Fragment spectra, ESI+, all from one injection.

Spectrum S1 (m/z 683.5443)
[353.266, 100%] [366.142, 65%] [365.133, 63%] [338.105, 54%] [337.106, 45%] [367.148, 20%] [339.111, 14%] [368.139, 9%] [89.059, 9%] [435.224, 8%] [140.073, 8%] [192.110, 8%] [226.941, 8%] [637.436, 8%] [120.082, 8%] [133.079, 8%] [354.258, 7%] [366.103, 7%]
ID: The ion is C38H76NaO8+. A better scan would help confirm this. RT 417 s.

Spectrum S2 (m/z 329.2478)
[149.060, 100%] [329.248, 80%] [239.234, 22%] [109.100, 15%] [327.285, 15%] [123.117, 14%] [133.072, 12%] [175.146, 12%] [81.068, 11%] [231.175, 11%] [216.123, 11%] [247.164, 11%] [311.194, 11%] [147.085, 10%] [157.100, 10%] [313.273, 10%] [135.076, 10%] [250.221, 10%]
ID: Ion formula probably C22H33O2+. RT 421 s.
Chance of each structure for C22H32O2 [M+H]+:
Promestriene, CCCOc1ccc2c(c1)CCC1C2CCC2(C)C(OC)CCC12 0.25
CCC(C)CCc1cc(O)c2c(c1)OC(C)(CCC=C(C)C)C=C2 0.10
other 0.65
Peak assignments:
329.248: precursor
231.175: C16H23O+
149.060: C9H9O2+
123.117: C9H15+
109.100: C8H13+

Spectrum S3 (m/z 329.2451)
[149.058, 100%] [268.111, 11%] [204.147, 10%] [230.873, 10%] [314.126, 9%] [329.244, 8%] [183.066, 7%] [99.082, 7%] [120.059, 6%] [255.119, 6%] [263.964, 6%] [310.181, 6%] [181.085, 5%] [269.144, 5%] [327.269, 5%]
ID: Ion formula probably C22H33O2+. A better scan would help confirm this. Much of the strong signal is not assigned to this ion. RT 442 s.

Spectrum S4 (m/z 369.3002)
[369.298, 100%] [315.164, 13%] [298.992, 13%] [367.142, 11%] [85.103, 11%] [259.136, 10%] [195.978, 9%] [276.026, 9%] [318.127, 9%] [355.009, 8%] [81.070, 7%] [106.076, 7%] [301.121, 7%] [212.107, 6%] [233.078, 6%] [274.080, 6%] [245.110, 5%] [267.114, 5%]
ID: Ion formula probably C22H41O4+. A better scan would help confirm this. RT 432 s.

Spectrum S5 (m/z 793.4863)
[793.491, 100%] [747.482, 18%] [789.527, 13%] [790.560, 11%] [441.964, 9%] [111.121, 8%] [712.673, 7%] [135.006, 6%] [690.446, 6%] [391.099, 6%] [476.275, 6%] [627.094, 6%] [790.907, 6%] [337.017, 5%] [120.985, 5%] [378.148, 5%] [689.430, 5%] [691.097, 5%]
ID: Neutral losses: CH2O2 to 747.482. RT 392 s.

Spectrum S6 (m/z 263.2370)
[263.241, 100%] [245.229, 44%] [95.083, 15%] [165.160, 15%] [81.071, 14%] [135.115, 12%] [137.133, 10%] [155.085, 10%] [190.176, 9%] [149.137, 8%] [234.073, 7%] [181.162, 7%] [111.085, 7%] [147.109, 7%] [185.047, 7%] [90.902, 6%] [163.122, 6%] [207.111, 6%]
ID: Fragments with one fitting formula: 137.133 C10H17+, 81.071 C6H9+. RT 430 s.

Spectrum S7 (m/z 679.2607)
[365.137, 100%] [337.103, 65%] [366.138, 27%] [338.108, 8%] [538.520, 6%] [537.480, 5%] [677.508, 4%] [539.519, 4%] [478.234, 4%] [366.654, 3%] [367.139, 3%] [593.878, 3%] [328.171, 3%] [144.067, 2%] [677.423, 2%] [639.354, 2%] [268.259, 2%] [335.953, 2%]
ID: Ranked ion formulas (unconfirmed): C33H43O15+, score 0.44. RT 385 s.

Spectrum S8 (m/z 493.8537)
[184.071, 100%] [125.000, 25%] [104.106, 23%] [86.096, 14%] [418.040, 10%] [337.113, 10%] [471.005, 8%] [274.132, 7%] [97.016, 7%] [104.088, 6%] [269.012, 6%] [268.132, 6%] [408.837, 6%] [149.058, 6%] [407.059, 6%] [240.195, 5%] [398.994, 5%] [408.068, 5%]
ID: Fragments with one fitting formula: 104.106 C5H14NO+, 86.096 C5H12N+. Commonly read as 104.106 (choline), though other structures fit. RT 385 s.

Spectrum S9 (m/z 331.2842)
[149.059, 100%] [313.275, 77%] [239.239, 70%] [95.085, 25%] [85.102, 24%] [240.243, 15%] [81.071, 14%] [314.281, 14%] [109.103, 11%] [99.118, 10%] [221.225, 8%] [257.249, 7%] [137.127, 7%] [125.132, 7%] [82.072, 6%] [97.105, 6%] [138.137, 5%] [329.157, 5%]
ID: The ion is C19H39O4+. RT 416 s.

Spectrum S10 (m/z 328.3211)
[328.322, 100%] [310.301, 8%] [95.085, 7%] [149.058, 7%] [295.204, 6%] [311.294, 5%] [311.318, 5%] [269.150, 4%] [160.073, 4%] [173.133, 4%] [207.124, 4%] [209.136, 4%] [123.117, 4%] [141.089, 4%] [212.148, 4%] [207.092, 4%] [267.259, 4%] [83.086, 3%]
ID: Ion formula probably C20H42NO2+. RT 437 s.

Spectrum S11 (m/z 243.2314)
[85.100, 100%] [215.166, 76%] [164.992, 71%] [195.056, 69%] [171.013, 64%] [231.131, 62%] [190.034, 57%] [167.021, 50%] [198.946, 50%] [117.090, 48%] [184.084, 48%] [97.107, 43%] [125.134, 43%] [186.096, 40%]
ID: Ion formula probably C15H31O2+. RT 423 s.

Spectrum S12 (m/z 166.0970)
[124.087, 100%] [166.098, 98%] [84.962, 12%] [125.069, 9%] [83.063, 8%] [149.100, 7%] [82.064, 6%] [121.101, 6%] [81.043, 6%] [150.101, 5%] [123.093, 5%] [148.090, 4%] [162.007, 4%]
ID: Ion C8H12N3O+, likely [M+H]+ of C8H11N3O; structure open. A better scan would help confirm this. RT 422 s.
Peak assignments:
166.098: precursor
124.087: C6H10N3+
123.093: C7H11N2+

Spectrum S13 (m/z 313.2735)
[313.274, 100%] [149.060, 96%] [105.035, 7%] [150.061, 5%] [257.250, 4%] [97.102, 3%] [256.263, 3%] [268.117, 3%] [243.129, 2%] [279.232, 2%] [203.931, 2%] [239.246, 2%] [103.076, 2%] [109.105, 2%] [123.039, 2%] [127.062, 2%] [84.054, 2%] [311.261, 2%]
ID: Ion formula probably C19H37O3+. A better scan would help confirm this. RT 416 s.

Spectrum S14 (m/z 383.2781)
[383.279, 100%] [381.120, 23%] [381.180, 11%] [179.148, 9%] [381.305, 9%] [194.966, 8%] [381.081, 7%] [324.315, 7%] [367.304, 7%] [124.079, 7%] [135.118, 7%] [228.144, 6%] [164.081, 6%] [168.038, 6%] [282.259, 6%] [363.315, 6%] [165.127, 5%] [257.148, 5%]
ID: Ion formula probably C22H39O5+. A better scan would help confirm this. RT 433 s.

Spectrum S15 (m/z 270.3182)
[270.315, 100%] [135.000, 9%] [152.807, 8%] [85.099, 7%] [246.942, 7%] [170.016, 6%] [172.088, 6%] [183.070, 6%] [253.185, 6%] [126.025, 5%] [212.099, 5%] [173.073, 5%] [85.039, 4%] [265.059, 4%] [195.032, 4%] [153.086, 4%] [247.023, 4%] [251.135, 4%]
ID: Ion formula probably C18H40N+. A better scan would help confirm this. RT 396 s.

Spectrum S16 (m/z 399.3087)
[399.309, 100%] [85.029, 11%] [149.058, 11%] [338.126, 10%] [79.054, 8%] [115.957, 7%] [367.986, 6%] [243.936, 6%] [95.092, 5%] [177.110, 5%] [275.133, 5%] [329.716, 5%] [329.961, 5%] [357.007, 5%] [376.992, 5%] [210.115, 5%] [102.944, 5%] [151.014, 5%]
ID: Ion formula probably C21H44NaO5+. This ion alone may not settle the call. RT 389 s.

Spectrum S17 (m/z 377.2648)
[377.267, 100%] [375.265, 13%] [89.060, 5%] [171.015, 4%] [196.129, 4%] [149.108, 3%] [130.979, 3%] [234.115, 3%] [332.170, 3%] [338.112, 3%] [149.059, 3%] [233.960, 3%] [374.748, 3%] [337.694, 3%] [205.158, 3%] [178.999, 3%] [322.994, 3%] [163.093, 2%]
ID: Ion formula probably C21H38NaO4+. A better scan would help confirm this. RT 405 s.

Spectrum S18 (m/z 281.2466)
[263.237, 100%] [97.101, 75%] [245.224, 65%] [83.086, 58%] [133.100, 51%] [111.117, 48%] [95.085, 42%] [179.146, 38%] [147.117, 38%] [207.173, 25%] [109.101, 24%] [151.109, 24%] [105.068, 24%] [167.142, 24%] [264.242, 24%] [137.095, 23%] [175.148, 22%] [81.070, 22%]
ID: Ion C18H33O2+, likely [M+H]+ of C18H32O2; structure open. Likely class: Fatty Acyls. RT 429 s.
Peak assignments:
263.237: C18H31O+
167.142: C11H19O+
147.117: C11H15+
133.100: C10H13+
111.117: C8H15+
109.101: C8H13+
97.101: C7H13+
95.085: C7H11+
83.086: C6H11+
81.070: C6H9+

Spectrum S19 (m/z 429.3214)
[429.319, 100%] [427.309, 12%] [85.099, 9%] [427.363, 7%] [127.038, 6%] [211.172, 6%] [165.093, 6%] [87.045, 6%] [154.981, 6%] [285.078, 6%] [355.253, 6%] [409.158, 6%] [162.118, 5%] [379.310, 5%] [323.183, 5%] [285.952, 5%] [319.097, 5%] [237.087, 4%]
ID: Ion formula probably C24H45O6+. RT 389 s.

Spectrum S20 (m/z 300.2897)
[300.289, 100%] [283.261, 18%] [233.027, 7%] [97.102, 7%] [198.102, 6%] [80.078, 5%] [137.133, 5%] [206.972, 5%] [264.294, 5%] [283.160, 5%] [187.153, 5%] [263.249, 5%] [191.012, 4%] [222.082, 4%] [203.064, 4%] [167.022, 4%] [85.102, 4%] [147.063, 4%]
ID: The ion is C18H38NO2+. RT 397 s.

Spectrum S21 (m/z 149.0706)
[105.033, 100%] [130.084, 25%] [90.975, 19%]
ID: Ion C8H9N2O+, likely [M+H]+ of C8H8N2O; structure open. RT 435 s.
Chance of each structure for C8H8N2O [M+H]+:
2-hydrazinylidene-1-phenylethanone, NN=CC(=O)c1ccccc1 0.11
other 0.89
Peak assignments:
105.033: C7H5O+

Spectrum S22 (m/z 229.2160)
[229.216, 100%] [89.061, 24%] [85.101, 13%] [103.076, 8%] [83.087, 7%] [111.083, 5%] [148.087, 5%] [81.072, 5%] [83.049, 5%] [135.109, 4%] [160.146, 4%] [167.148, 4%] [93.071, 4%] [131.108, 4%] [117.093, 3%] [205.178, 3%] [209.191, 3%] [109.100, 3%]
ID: The ion is C14H29O2+. RT 409 s.

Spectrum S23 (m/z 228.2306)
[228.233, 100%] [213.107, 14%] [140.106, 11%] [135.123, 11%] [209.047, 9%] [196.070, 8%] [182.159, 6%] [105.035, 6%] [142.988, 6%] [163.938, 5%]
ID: Ion formula probably C14H30NO+. A better scan would help confirm this. RT 424 s.

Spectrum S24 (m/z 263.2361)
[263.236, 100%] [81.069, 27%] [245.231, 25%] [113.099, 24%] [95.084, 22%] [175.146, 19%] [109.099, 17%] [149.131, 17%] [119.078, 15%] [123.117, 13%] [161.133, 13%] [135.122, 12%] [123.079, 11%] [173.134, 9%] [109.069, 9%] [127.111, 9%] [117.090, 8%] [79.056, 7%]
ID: The ion is C18H31O+. Possibly formed in the source. RT 399 s.

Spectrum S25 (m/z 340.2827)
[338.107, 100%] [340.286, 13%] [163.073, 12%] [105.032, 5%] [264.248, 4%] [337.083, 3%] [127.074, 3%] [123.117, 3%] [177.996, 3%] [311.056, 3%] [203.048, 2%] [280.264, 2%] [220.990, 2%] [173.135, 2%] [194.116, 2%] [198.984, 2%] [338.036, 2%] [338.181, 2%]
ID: Ion formula probably C20H38NO3+. A better scan would help confirm this. Much of the strong signal is not assigned to this ion. RT 394 s.

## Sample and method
Species: Homo sapiens
Acquired on: impact
Method: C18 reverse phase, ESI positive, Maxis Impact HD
Material: feces
Clinical group: healthy
Time: day 12
Extract: ethanol-water (9:1)
Title: Malawi Legume Study
Keywords: Stool, metabolomics
Accession: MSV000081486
